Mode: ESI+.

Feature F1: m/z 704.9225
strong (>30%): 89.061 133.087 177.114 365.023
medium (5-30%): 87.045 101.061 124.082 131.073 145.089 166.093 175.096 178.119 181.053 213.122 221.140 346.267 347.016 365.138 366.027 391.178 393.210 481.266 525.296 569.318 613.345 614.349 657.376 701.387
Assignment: Small ions: 89.061 C4H9O2+, 87.045 C4H7O2+. Commonly read as 89.061 (polyethylene glycol unit), though other structures fit. No formula scored well. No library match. tR 245 s.

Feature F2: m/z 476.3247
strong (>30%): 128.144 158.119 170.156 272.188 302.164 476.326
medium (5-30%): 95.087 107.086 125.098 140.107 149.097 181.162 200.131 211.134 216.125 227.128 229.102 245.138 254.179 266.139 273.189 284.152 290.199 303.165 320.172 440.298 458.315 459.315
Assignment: Losses from the precursor: H2O to 458.315. Candidate ion formulas, none certain: C24H46NO8+ (92% of fragment height). If right, neutral C24H45NO8, [M+H]+. If C24H46NO8+: main product ions: 458.315 C24H44NO7+, 440.298 C24H42NO6+, 320.172 C14H26NO7+, 302.164 C14H24NO6+, 290.199 C14H28NO5+, 272.188 C14H26NO4+, 254.179 C14H24NO3+, 245.138 C12H21O5+, 229.102 C18H13+, 227.128 C12H19O4+, 216.125 C10H18NO4+, 211.134 C12H19O3+, 200.131 C10H18NO3+, 170.156 C10H20NO+, 158.119 C8H16NO2+, 149.097 C10H13O+, 140.107 C8H14NO+, 128.144 C8H18N+, 125.098 C8H13O+, 107.086 C8H11+, 95.087 C7H11+. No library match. tR 261 s.

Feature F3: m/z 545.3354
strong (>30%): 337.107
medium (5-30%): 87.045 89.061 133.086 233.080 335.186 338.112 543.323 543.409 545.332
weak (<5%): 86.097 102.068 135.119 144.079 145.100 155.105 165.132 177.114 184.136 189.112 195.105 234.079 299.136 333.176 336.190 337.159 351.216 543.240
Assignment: Small ions: 89.061 C4H9O2+, 87.045 C4H7O2+. No formula scored well. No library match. tR 255 s.

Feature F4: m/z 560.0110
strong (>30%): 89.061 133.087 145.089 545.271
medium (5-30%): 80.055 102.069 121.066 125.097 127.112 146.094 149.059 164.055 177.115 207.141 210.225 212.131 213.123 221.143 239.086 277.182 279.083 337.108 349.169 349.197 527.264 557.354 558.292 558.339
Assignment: Small ions: 89.061 C4H9O2+. Commonly read as 89.061 (polyethylene glycol unit), though other structures fit. No formula scored well. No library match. tR 256 s.

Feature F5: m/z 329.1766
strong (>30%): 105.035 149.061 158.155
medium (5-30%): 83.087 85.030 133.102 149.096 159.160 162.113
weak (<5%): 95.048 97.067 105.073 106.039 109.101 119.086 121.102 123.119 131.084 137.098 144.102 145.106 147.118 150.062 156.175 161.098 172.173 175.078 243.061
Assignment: Ion C20H25O4+, likely [M+H]+ of C20H24O4; structure open. tR 271 s.
Assigned peaks: 83.087 C6H11+ | 85.030 C4H5O2+ | 105.035 C7H5O+ | 121.102 C9H13+ | 123.119 C9H15+ | 133.102 C10H13+ | 137.098 C9H13O+ | 149.061 C9H9O2+ | 149.096 C10H13O+

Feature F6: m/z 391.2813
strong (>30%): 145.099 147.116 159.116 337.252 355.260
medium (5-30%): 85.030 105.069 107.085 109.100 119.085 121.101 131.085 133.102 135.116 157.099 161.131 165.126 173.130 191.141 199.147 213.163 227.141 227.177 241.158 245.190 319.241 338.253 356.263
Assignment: Composition C24H39O4+; not identified further. Likely class: Steroids and steroid derivatives. tR 335 s.
Assigned peaks: 85.030 C4H5O2+ | 105.069 C8H9+ | 107.085 C8H11+ | 109.100 C8H13+ | 119.085 C9H11+ | 121.101 C9H13+ | 131.085 C10H11+ | 133.102 C10H13+ | 135.116 C10H15+ | 147.116 C11H15+ | 159.116 C12H15+ | 199.147 C15H19+ | 213.163 C16H21+ | 245.190 C17H25O+ | 319.241 C24H31+ | 337.252 C24H33O+

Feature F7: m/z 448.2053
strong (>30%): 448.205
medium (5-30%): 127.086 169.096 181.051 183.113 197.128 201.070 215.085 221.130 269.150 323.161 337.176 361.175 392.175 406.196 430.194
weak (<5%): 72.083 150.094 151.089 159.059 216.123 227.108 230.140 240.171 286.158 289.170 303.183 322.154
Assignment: Losses from the precursor: H2O to 430.194, C2H2O to 406.196. No formula scored well. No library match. tR 39 s.

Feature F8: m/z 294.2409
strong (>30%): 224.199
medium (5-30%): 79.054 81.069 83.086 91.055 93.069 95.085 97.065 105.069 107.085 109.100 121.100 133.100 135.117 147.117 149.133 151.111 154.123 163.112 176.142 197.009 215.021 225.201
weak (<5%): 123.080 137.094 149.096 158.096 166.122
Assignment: Ion formula probably C18H32NO2+. This scan alone may not settle the call. tR 329 s.

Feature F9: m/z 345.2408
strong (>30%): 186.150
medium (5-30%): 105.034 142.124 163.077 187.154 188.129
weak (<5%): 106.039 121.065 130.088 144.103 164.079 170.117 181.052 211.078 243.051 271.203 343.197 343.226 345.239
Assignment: Ion C17H33N2O5+, likely [M+H]+ of C17H32N2O5; structure open. tR 164 s.
Assigned peaks: 105.034 C7H5O+ | 142.124 C8H16NO+ | 163.077 C10H11O2+ | 186.150 C10H20NO2+ | 188.129 C9H18NO3+ | 345.239 C17H33N2O5+ precursor

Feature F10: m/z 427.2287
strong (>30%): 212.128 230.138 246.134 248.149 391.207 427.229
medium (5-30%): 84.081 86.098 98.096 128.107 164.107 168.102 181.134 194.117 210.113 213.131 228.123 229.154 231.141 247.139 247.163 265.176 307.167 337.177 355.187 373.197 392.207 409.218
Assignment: Losses from the precursor: H2O to 409.218, 2 H2O to 391.207, 3 H2O to 373.197, C6H10O5 to 265.176. Small ions: 98.096 C6H12N+, 86.098 C5H12N+, 84.081 C5H10N+. Candidate ion formulas, none certain: C21H35N2O5S+ (100% of fragment height). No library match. tR 13 s.

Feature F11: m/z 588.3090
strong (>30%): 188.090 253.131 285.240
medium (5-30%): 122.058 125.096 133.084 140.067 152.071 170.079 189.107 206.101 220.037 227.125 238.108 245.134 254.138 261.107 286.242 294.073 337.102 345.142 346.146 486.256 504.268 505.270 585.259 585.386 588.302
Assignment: Ion formula probably C25H51NO12P+. This scan alone may not settle the call. tR 346 s.

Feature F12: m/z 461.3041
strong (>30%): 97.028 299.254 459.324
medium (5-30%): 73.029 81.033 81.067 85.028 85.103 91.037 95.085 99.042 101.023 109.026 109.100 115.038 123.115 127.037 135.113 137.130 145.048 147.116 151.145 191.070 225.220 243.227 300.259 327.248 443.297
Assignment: Losses from the precursor: C6H10O5 to 299.254. Small ions: 85.103 C6H13+, 73.029 C3H5O2+. No formula scored well. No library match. tR 385 s.

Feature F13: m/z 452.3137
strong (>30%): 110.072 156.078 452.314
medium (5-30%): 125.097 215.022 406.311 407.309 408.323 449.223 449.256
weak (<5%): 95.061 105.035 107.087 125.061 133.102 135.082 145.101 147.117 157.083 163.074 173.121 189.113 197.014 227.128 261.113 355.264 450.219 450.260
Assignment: Ion formula probably C24H42N3O5+. tR 266 s.
Possible structures for C24H41N3O5 [M+H]+ (probability): 0.11 O=C(O)CCCCCCCCCCCCCCCCC(=O)NC(Cc1cnc[nH]1)C(=O)O (in silico) | 0.89 none of these
Assigned peaks: 95.061 C5H7N2+ | 105.035 C7H5O+ | 107.087 C8H11+ | 110.072 C5H8N3+ | 125.061 C7H9O2+ | 125.097 C8H13O+ | 133.102 C10H13+ | 135.082 C9H11O+ | 145.101 C11H13+ | 147.117 C11H15+ | 156.078 C6H10N3O2+ | 189.113 C9H17O4+ | 227.128 C12H19O4+ | 406.311 C23H40N3O3+ | 408.323 C23H42N3O3+ | 452.314 C24H42N3O5+ precursor

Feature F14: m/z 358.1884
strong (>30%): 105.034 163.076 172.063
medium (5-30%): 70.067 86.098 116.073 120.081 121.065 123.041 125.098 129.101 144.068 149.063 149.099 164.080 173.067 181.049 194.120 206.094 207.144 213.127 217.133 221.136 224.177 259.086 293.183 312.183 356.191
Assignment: Losses from the precursor: CH2O2 to 312.183. Small ions: 125.098 C8H13O+, 116.073 C5H10NO2+, 86.098 C5H12N+, 70.067 C4H8N+. No formula scored well. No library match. tR 173 s.

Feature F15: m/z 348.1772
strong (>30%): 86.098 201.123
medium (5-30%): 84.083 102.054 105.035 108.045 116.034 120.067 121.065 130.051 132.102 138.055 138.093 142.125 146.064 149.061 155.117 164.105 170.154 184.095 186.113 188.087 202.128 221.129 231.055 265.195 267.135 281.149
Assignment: Ion C14H26N3O7+, likely [M+H]+ of C14H25N3O7; structure open. This scan alone may not settle the call. tR 46 s.
Possible structures for C14H25N3O7 [M+H]+ (probability): 0.18 Asp-Leu-Thr, CC(C)CC(NC(=O)C(N)CC(=O)O)C(=O)NC(C(=O)O)C(C)O | 0.12 Asp-Ile-Thr, CCC(C)C(NC(=O)C(N)CC(=O)O)C(=O)NC(C(=O)O)C(C)O | 0.70 none of these
Assigned peaks: 86.098 C5H12N+ | 102.054 C4H8NO2+ | 105.035 C7H5O+ | 108.045 C6H6NO+ | 116.034 C4H6NO3+ | 120.067 C4H10NO3+ | 121.065 C8H9O+ | 130.051 C5H8NO3+ | 132.102 C6H14NO2+ | 138.055 C7H8NO2+ | 138.093 C8H12NO+ | 142.125 C8H16NO+ | 149.061 C9H9O2+ | 155.117 C8H15N2O+ | 170.154 C10H20NO+ | 184.095 C4H14N3O5+ | 186.113 C9H16NO3+ | 201.123 C9H17N2O3+ | 221.129 C12H17N2O2+ | 267.135 C13H19N2O4+

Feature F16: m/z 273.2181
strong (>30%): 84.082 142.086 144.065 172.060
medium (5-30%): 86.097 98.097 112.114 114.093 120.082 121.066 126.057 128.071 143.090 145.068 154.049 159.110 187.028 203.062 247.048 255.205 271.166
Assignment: Ion formula probably C14H29N2O3+. tR 76 s.
Assigned peaks: 84.082 C5H10N+ | 86.097 C5H12N+ | 98.097 C6H12N+ | 112.114 C7H14N+ | 114.093 C6H12NO+ | 120.082 C8H10N+ | 121.066 C8H9O+ | 126.057 C6H8NO2+ | 128.071 C6H10NO2+ | 142.086 C7H12NO2+ | 144.065 C6H10NO3+ | 255.205 C14H27N2O2+

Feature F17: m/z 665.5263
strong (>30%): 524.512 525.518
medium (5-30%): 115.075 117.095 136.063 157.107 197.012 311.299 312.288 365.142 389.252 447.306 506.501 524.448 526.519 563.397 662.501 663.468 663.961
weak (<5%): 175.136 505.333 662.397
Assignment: Ion C35H74N2O7P+, likely [M+H]+ of C35H73N2O7P; structure open. Likely class: Organic phosphoric acids and derivatives. This scan alone may not settle the call. tR 533 s.
Assigned peaks: 115.075 C6H11O2+ | 136.063 C4H10NO4+ | 311.299 C20H39O2+ | 312.288 C19H38NO2+ | 524.448 C28H63NO5P+

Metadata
Source: Homo sapiens
Mass spectrometer: maXis
Preparation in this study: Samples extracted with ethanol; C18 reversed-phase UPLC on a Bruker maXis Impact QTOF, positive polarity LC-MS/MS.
Method: C18 RP-UPLC maXis Impact positive mode
Clinical group: healthy late preterm infant
Material: feces
